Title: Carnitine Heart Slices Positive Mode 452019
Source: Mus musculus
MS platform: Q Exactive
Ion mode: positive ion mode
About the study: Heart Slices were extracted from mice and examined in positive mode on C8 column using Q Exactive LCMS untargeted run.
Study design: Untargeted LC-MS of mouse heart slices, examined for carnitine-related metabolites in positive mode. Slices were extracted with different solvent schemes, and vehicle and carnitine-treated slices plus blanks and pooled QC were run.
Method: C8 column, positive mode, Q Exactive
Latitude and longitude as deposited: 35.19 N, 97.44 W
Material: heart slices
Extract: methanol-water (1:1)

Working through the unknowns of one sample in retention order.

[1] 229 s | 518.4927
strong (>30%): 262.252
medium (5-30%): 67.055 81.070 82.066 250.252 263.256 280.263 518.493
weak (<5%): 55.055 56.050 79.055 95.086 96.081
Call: Composition C34H64NO2+; not identified further.

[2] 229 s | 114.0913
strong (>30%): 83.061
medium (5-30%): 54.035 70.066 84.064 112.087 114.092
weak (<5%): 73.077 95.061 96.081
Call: Likely formula C6H11NO ([M+H]+, ion C6H12NO+). Some main peaks are unassigned, so the spectrum may be mixed.

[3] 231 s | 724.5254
strong (>30%): 67.055 [C5H7+] 79.055 [C6H7+] 81.070 [C6H9+] 91.055 [C7H7+] 93.070 [C7H9+] 95.086 [C7H11+] 184.073 [C5H15NO4P+] 361.273 364.261 [C18H39NO4P+]
medium (5-30%): 55.055 [C4H7+] 69.071 [C5H9+] 86.097 [C5H12N+] 105.070 [C8H9+] 107.086 [C8H11+] 119.086 [C9H11+] 121.101 [C9H13+] 266.284 362.276
Call: Composition C41H75NO7P+; not identified further.

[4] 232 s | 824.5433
strong (>30%): 86.097 [C5H12N+] 184.073 [C5H15NO4P+]
medium (5-30%): 60.081 [C3H10N+] 125.000 [C2H6O4P+] 185.077
Call: Tentative composition C45H79NO10P+.

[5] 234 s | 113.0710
strong (>30%): 83.061 [C4H7N2+ (loss of CH2O)]
medium (5-30%): 54.035 [C3H4N+ (loss of C2H5NO)] 70.066 [C4H8N+ (loss of HNCO)] 89.002 95.061 [C5H7N2+ (loss of H2O)] 111.092 113.071 [C5H9N2O+ precursor]
weak (<5%): 71.061 [C3H7N2+ (loss of C2H2O)] 84.064
Call: Likely formula C5H8N2O ([M+H]+, ion C5H9N2O+).
Possible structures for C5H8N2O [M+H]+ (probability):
2H-pyrimidin-1-ylmethanol, OCN1C=CC=NC1: 0.05
3-(2-oxoethylamino)propanenitrile, N#CCCNCC=O: 0.05
none of these: 0.90

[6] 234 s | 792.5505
strong (>30%): 86.097 [C5H12N+] 184.073 [C5H15NO4P+]
medium (5-30%): 60.081 [C3H10N+] 67.055 [C5H7+] 91.055 [C7H7+] 125.000 [C2H6O4P+] 185.077 651.533
weak (<5%): 81.070 [C6H9+] 95.086 [C7H11+] 98.984 [H4O4P+]
Call: Tentative composition C45H79NO8P+. Likely class: Glycerophospholipids.

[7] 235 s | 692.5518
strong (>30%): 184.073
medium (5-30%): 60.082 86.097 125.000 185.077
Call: By mass alone: 86.097 C5H12N+, 60.082 C3H10N+. No formula scored well. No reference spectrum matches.

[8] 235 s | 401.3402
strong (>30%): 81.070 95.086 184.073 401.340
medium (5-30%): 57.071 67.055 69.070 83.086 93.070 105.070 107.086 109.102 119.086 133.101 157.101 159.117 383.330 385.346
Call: Losses from the precursor: H2O to 383.330. By mass alone: 157.101 C12H13+, 133.101 C10H13+, 119.086 C9H11+, 109.102 C8H13+, 107.086 C8H11+, 105.070 C8H9+, 95.086 C7H11+, 93.070 C7H9+, 83.086 C6H11+, 81.070 C6H9+, 69.070 C5H9+, 67.055 C5H7+, 57.071 C4H9+. No formula scored well. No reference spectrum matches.

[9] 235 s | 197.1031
strong (>30%): 81.070 [C6H9+ (loss of C2H4N4O2)] 91.055 113.083 [C4H9N4+ (loss of C4H4O2)] 137.082 [C6H9N4+ (loss of C2H4O2)] 155.092 [C6H11N4O+ (loss of C2H2O)] 179.093 [C8H11N4O+ (loss of H2O)] 197.104 [C8H13N4O2+ precursor]
medium (5-30%): 55.055 [C4H7+ (loss of C4H6N4O2)] 57.071 [C4H9+ (loss of C4H4N4O2)] 67.055 [C5H7+ (loss of C3H6N4O2)] 69.070 [C5H9+ (loss of C3H4N4O2)] 70.066 [C4H8N+ (loss of C4H5N3O2)] 83.086 [C6H11+ (loss of C2H2N4O2)] 93.070 95.086 107.086 110.071 [C5H8N3+ (loss of C3H5NO2)] 138.066 [C6H8N3O+ (loss of C2H5NO)]
Call: Likely formula C8H12N4O2 ([M+H]+, ion C8H13N4O2+). A better scan would help confirm this.

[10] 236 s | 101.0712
strong (>30%): 59.061 [C2H7N2+ (loss of C2H2O)] 87.068
medium (5-30%): 55.055 56.050 [C3H6N+ (loss of CH3NO)] 57.045 [C2H5N2+ (loss of C2H4O)] 58.029 [C2H4NO+ (loss of C2H5N)] 58.053 58.066 [C3H8N+ (loss of HNCO)] 60.045 [C2H6NO+ (loss of C2H3N)] 72.045 [C3H6NO+ (loss of CH3N)] 72.069 82.066 99.056 101.071 [C4H9N2O+ precursor]
weak (<5%): 99.092
Call: Likely formula C4H8N2O ([M+H]+, ion C4H9N2O+).

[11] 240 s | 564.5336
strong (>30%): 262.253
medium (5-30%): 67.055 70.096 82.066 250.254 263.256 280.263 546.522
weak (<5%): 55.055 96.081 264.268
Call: Composition C36H70NO3+; not identified further.

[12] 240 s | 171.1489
strong (>30%): 72.045 [C3H6NO+ (loss of C6H13N)] 89.071 [C3H9N2O+ (loss of C6H10)] 92.050 [C6H6N+ (loss of C3H13NO)] 93.058 [C6H7N+•] 171.149 [C9H19N2O+ precursor]
medium (5-30%): 55.055 [C4H7+ (loss of C5H12N2O)] 56.050 [C3H6N+ (loss of C6H13NO)] 59.061 [C2H7N2+ (loss of C7H12O)] 67.055 [C5H7+ (loss of C4H12N2O)] 69.070 [C5H9+ (loss of C4H10N2O)] 81.070 [C6H9+ (loss of C3H10N2O)] 83.086 [C6H11+ (loss of C3H8N2O)] 95.086 [C7H11+ (loss of C2H8N2O)] 98.072 111.092 [C6H11N2+ (loss of C3H8O)] 117.070 124.087 131.086
Call: Likely formula C9H18N2O ([M+H]+, ion C9H19N2O+).
Possible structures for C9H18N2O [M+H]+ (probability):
3-Cyclohexyl-1,1-dimethylurea, CN(C)C(=O)NC1CCCCC1: 0.34
none of these: 0.66

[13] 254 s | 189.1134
strong (>30%): 66.035 [C4H4N+ (loss of C6H9N3)] 67.030 [C3H3N2+ (loss of C7H10N2)] 80.050 [C5H6N+ (loss of C5H7N3)] 107.061 [C6H7N2+ (loss of C4H6N2)] 131.086 147.067 [C7H7N4+ (loss of C3H6)] 148.087 [C8H10N3+ (loss of C2H3N)] 149.082 [C7H9N4+ (loss of C3H4)] 189.113 [C10H13N4+ precursor]
medium (5-30%): 79.055 [C6H7+ (loss of C4H6N4)] 81.070 [C6H9+ (loss of C4H4N4)] 91.055 [C7H7+ (loss of C3H6N4)] 105.070 [C8H9+ (loss of C2H4N4)] 107.086 [C8H11+ (loss of C2H2N4)] 108.056 [C5H6N3+ (loss of C5H7N)] 117.070 120.056 [C6H6N3+ (loss of C4H7N)] 122.071 [C6H8N3+ (loss of C4H5N)]
Call: Composition C10H13N4+; not identified further. A better scan would help confirm this.

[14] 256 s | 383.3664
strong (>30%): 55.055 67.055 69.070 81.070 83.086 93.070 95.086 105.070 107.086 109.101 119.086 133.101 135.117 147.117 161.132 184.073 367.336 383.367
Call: By mass alone: 161.132 C12H17+, 147.117 C11H15+, 135.117 C10H15+, 133.101 C10H13+, 119.086 C9H11+, 109.101 C8H13+, 107.086 C8H11+, 105.070 C8H9+, 95.086 C7H11+, 93.070 C7H9+, 83.086 C6H11+, 81.070 C6H9+, 69.070 C5H9+, 67.055 C5H7+, 55.055 C4H7+. No formula scored well. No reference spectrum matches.

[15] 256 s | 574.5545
strong (>30%): 262.253 [C18H32N+]
medium (5-30%): 56.050 [C3H6N+] 67.055 [C5H7+] 81.070 [C6H9+] 82.066 [C5H8N+] 95.086 [C7H11+] 250.253 [C17H32N+] 263.256 280.263 [C18H34NO+] 574.555 [C38H72NO2+ precursor]
weak (<5%): 55.055 [C4H7+] 79.055 [C6H7+] 93.070 [C7H9+]
Call: Likely the lipid Cer 38:2;O2 (C38H73NO3, [M+H-H2O]+).

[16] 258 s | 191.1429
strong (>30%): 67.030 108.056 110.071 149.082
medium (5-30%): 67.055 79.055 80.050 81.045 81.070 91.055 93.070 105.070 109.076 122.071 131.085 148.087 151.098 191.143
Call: Tentative composition C13H19O+. A better scan would help confirm this.

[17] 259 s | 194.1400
strong (>30%): 56.050 [C3H6N+ (loss of C6H10N4)] 67.055 [C5H7+ (loss of C4H9N5)] 79.055 [C6H7+ (loss of C3H9N5)] 81.070 [C6H9+ (loss of C3H7N5)] 91.055 93.070 95.086 105.070 109.065 109.077 [C6H9N2+ (loss of C3H7N3)] 110.071 [C5H8N3+ (loss of C4H8N2)] 111.092 [C6H11N2+ (loss of C3H5N3)] 112.087 [C5H10N3+ (loss of C4H6N2)] 136.087 [C7H10N3+ (loss of C2H6N2)] 138.066 151.098 [C7H11N4+ (loss of C2H5N)] 153.114 [C7H13N4+ (loss of C2H3N)] 194.140 [C9H16N5+ precursor]
Call: Tentative composition C9H16N5+. A better scan would help confirm this.

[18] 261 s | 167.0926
strong (>30%): 124.087 [C6H10N3+ (loss of HNCO)] 125.082 [C5H9N4+ (loss of C2H2O)]
medium (5-30%): 56.050 [C3H6N+ (loss of C4H5N3O)] 59.061 [C2H7N2+ (loss of C5H4N2O)] 70.066 [C4H8N+ (loss of C3H3N3O)] 83.061 [C4H7N2+ (loss of C3H4N2O)] 93.070 97.076 [C5H9N2+ (loss of C2H2N2O)] 107.061 [C6H7N2+ (loss of CH4N2O)] 109.076 [C6H9N2+ (loss of CH2N2O)] 111.092 [C6H11N2+ (loss of CN2O)] 122.071 [C6H8N3+ (loss of CH3NO)] 150.102 165.114 167.092 [C7H11N4O+ precursor]
weak (<5%): 81.045 [C4H5N2+ (loss of C3H6N2O)] 98.072 [C4H8N3+ (loss of C3H3NO)] 148.087
Call: Likely formula C7H10N4O ([M+H]+, ion C7H11N4O+).

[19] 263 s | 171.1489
strong (>30%): 72.045 [C3H6NO+ (loss of C6H13N)] 89.071 [C3H9N2O+ (loss of C6H10)] 92.050 [C6H6N+ (loss of C3H13NO)] 93.058 [C6H7N+•] 171.149 [C9H19N2O+ precursor]
medium (5-30%): 55.055 [C4H7+ (loss of C5H12N2O)] 56.050 [C3H6N+ (loss of C6H13NO)] 59.061 [C2H7N2+ (loss of C7H12O)] 69.071 [C5H9+ (loss of C4H10N2O)] 72.081 [C4H10N+ (loss of C5H9NO)] 83.061 [C4H7N2+ (loss of C5H12O)] 83.086 [C6H11+ (loss of C3H8N2O)] 95.086 [C7H11+ (loss of C2H8N2O)] 98.071 111.092 [C6H11N2+ (loss of C3H8O)] 117.070 124.087 131.086
Call: Likely formula C9H18N2O ([M+H]+, ion C9H19N2O+).
Possible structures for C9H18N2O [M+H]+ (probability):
3-Cyclohexyl-1,1-dimethylurea, CN(C)C(=O)NC1CCCCC1: 0.34
none of these: 0.66

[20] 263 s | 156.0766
strong (>30%): 55.055 [C4H7+ (loss of C2H3N3O2)] 67.055 [C5H7+ (loss of CH3N3O2)] 69.045 [C3H5N2+ (loss of C3H5NO2)] 69.071 [C5H9+ (loss of CHN3O2)] 70.066 [C4H8N+ (loss of C2H2N2O2)] 72.045 [C3H6NO+ (loss of C3H4N2O)] 72.081 [C4H10N+ (loss of C2N2O2)] 95.061 [C5H7N2+ (loss of CH3NO2)] 95.086 97.065 97.076 [C5H9N2+ (loss of CHNO2)] 98.048 110.072 [C5H8N3+ (loss of CH2O2)] 111.092 112.087 [C5H10N3+ (loss of CO2)] 114.103 139.074 [C6H9N3O+•] 154.097
Call: Likely formula C6H9N3O2 ([M+H]+, ion C6H10N3O2+).
Possible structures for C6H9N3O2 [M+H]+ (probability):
histidine, NC(Cc1c[nH]cn1)C(=O)O: 0.22
none of these: 0.78

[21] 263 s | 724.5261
strong (>30%): 67.055 [C5H7+] 79.055 [C6H7+] 81.070 [C6H9+] 91.055 [C7H7+] 93.070 [C7H9+] 95.086 [C7H11+] 184.073 [C5H15NO4P+] 361.273 364.261 [C22H36O4+•]
medium (5-30%): 55.055 [C4H7+] 69.070 [C5H9+] 86.097 [C5H12N+] 105.070 [C8H9+] 107.086 [C8H11+] 119.086 [C9H11+] 203.179 [C15H23+] 266.284 362.277
Call: Composition C41H75NO7P+; not identified further. Likely class: Glycerophospholipids.

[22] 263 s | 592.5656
strong (>30%): 262.253 [C18H32N+]
medium (5-30%): 55.055 [C4H7+] 67.055 [C5H7+] 81.070 [C6H9+] 82.066 [C5H8N+] 95.086 [C7H11+] 184.073 250.253 [C17H32N+] 263.256 264.269 [C18H34N+] 280.263 574.558 [C38H72NO2+ (loss of H2O)]
weak (<5%): 56.050 [C3H6N+] 69.071 [C5H9+] 79.055 [C6H7+] 93.070 [C7H9+] 96.081 [C6H10N+] 575.560
Call: Tentatively the lipid Cer 38:2;O2 (C38H73NO3, [M+H]+).

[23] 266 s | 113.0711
strong (>30%): 83.061 [C4H7N2+ (loss of CH2O)]
medium (5-30%): 54.035 [C3H4N+ (loss of C2H5NO)] 70.066 [C4H8N+ (loss of HNCO)] 84.064 95.061 [C5H7N2+ (loss of H2O)] 111.092 113.071 [C5H9N2O+ precursor]
weak (<5%): 71.061 [C3H7N2+ (loss of C2H2O)]
Call: Likely formula C5H8N2O ([M+H]+, ion C5H9N2O+).

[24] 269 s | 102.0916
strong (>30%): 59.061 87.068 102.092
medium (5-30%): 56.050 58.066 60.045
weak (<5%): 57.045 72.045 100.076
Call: Tentative composition C5H12NO+.

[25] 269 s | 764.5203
strong (>30%): 86.097 [C5H12N+] 184.073 [C5H15NO4P+]
medium (5-30%): 57.071 [C4H9+] 60.081 [C3H10N+] 67.055 [C5H7+] 71.086 [C5H11+] 79.055 [C6H7+] 81.070 [C6H9+] 91.055 [C7H7+] 93.070 [C7H9+] 95.086 [C7H11+] 105.070 [C8H9+] 125.000 [C2H6O4P+] 185.077 186.078 623.502 624.505
weak (<5%): 87.100
Call: Tentative composition C43H75NO8P+. Likely class: Glycerophospholipids.
